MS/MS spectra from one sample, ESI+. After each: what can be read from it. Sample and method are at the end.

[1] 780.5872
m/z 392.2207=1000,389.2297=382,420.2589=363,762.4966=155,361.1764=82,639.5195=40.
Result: Composition C45H83NO7P+; not identified further. A better scan would help confirm this. RT 22.6 min.
Assigned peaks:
- 361.1764 C17H30O6P+
- 392.2207 C25H30NO3+

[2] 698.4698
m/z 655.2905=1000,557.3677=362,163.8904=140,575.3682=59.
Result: Composition C36H70NNaO8P+; not identified further. A better scan would help confirm this. Some main peaks are unassigned, so the spectrum may be mixed. RT 17.8 min.

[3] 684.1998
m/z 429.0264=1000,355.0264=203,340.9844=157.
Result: Reads as siloxane background ion. A better scan would help confirm this. RT 21.3 min.

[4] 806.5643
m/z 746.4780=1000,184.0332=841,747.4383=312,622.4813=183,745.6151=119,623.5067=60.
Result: Ion formula probably C46H81NO8P+. A better scan would help confirm this. Some main peaks are unassigned, so the spectrum may be mixed. RT 17.3 min.

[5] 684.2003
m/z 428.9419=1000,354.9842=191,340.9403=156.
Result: Reads as siloxane background ion. A better scan would help confirm this. RT 21.5 min.

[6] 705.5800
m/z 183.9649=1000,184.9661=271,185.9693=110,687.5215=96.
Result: Ion formula probably C40H82O7P+. A better scan would help confirm this. RT 18.2 min.

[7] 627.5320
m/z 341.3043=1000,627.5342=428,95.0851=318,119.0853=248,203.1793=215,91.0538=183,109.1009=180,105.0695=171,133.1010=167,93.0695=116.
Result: Ion formula probably C41H71O4+. RT 16.7 min.
Assigned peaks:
- 91.0538 C7H7+
- 93.0695 C7H9+
- 95.0851 C7H11+
- 105.0695 C8H9+
- 109.1009 C8H13+
- 119.0853 C9H11+
- 133.1010 C10H13+
- 203.1793 C15H23+
- 341.3043 C21H41O3+
- 627.5342 C41H71O4+ (precursor)

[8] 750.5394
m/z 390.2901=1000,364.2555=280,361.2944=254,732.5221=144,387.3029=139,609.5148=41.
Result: Composition C43H77NO7P+; not identified further. A better scan would help confirm this. RT 20.0 min.

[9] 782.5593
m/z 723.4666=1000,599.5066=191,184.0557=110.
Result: Composition C42H82NNaO8P+; not identified further. A better scan would help confirm this. Some main peaks are unassigned, so the spectrum may be mixed. RT 20.3 min.

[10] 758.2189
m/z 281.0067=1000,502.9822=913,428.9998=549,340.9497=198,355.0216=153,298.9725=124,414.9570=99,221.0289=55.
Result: Reads as siloxane background ion. A better scan would help confirm this. RT 22.4 min.

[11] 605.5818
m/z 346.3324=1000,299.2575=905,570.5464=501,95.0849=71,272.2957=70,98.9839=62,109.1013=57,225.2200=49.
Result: Neutral losses: H2O + NH3 to 570.5464. Low-mass fragments fit 109.1013 C8H13+, 95.0849 C7H11+. No formula scored well. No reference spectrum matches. RT 22.4 min.

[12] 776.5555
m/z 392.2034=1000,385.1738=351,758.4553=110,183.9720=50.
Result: Composition C45H79NO7P+; not identified further. A better scan would help confirm this. RT 21.2 min.

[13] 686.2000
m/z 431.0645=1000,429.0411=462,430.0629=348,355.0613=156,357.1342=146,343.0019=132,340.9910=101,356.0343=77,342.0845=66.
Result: Reads as siloxane background ion. A better scan would help confirm this. RT 21.5 min.

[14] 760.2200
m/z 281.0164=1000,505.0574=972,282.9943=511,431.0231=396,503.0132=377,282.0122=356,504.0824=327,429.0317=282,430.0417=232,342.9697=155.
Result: Reads as siloxane background ion. A better scan would help confirm this. RT 22.6 min.

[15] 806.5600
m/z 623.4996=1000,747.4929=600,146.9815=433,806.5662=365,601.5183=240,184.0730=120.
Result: Likely the lipid PC 36:3 (C44H82NO8P, [M+Na]+). RT 19.2 min.
Assigned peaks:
- 146.9815 C2H5NaO4P+
- 601.5183 C39H69O4+
- 747.4929 C41H73NaO8P+
- 806.5662 C44H82NNaO8P+ (precursor)

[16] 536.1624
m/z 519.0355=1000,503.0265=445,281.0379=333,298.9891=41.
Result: Reads as siloxane background ion. A better scan would help confirm this. RT 18.5 min.

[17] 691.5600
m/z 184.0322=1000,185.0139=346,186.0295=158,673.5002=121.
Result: Reads as inorganic or metal-containing ion. A better scan would help confirm this. RT 17.0 min.

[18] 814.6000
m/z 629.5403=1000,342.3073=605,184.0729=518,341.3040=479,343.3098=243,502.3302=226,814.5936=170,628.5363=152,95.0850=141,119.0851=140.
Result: Low-mass fragments fit 119.0851 C9H11+, 95.0850 C7H11+. No formula scored well. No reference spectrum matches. RT 17.2 min.

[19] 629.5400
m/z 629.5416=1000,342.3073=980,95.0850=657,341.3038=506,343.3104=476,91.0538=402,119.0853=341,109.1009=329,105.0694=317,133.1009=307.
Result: Low-mass fragments fit 133.1009 C10H13+, 119.0853 C9H11+, 109.1009 C8H13+, 105.0694 C8H9+, 95.0850 C7H11+, 91.0538 C7H7+. Often a marker: 91.0538 (benzyl or tropylium); isomers are possible. No formula scored well. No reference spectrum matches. RT 16.8 min.

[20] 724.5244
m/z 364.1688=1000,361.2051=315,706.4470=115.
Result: Ion formula probably C41H75NO7P+. A better scan would help confirm this. RT 19.8 min.

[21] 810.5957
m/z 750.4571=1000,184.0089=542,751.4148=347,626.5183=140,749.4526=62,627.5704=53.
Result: Ion formula probably C46H85NO8P+. Some main peaks are unassigned, so the spectrum may be mixed. RT 20.6 min.

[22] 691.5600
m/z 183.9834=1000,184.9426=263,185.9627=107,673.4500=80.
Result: Reads as inorganic or metal-containing ion. RT 16.8 min.

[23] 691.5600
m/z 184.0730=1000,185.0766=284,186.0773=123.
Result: Reads as inorganic or metal-containing ion. A better scan would help confirm this. RT 17.0 min.

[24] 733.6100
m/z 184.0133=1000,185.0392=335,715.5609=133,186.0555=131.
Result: Ion formula probably C41H84N2O6P+. What was isolated is the M+2 isotope of that ion. RT 20.0 min.

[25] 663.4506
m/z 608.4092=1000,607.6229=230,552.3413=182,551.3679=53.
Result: Composition C42H64O4P+; not identified further. A better scan would help confirm this. RT 20.8 min.

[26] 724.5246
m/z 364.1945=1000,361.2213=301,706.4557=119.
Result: Composition C41H75NO7P+; not identified further. A better scan would help confirm this. RT 19.9 min.

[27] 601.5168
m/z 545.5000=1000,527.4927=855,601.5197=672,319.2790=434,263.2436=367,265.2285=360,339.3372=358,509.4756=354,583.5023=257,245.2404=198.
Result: Ion formula probably C39H69O4+. A better scan would help confirm this. Some main peaks are unassigned, so the spectrum may be mixed. RT 22.2 min.

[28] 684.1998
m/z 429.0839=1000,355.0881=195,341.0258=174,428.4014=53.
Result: Reads as siloxane background ion. A better scan would help confirm this. RT 21.6 min.

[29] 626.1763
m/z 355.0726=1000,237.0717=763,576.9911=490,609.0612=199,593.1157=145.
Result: Reads as siloxane background ion. A better scan would help confirm this. RT 17.7 min.

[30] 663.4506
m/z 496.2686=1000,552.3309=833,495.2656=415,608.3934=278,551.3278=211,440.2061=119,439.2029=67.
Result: [M+H]+ of C42H63O4P, probably Tris(2,4-di-tert-butylphenyl)phosphate, CC(C)(C)c1ccc(OP(=O)(Oc2ccc(C(C)(C)C)cc2C(C)(C)C)Oc2ccc(C(C)(C)C)cc2C(C)(C)C)c(C(C)(C)C)c1. RT 20.8 min.

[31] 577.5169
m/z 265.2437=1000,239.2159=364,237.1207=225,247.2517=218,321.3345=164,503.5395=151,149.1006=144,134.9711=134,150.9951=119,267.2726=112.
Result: Composition C37H69O4+; not identified further. A better scan would help confirm this. RT 16.6 min.

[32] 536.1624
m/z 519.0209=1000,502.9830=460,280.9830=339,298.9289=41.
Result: Reads as siloxane background ion. A better scan would help confirm this. RT 18.4 min.

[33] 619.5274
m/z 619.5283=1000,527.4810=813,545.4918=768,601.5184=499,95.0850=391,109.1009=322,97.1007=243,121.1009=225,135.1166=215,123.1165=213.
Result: Ion C39H71O5+, likely [M+H]+ of C39H70O5; structure open. RT 22.3 min.
Assigned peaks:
- 95.0850 C7H11+
- 97.1007 C7H13+
- 109.1009 C8H13+
- 121.1009 C9H13+
- 123.1165 C9H15+
- 135.1166 C10H15+
- 527.4810 C36H63O2+
- 545.4918 C36H65O3+
- 601.5184 C39H69O4+
- 619.5283 C39H71O5+ (precursor)

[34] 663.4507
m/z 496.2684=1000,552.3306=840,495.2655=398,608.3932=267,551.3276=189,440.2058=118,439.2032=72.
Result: [M+H]+ of C42H63O4P, probably Tris(2,4-di-tert-butylphenyl)phosphate, CC(C)(C)c1ccc(OP(=O)(Oc2ccc(C(C)(C)C)cc2C(C)(C)C)Oc2ccc(C(C)(C)C)cc2C(C)(C)C)c(C(C)(C)C)c1. Some main peaks are unassigned, so the spectrum may be mixed. RT 20.9 min.

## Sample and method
Organism: Homo sapiens
MS platform: LTQ Velos ETD
Run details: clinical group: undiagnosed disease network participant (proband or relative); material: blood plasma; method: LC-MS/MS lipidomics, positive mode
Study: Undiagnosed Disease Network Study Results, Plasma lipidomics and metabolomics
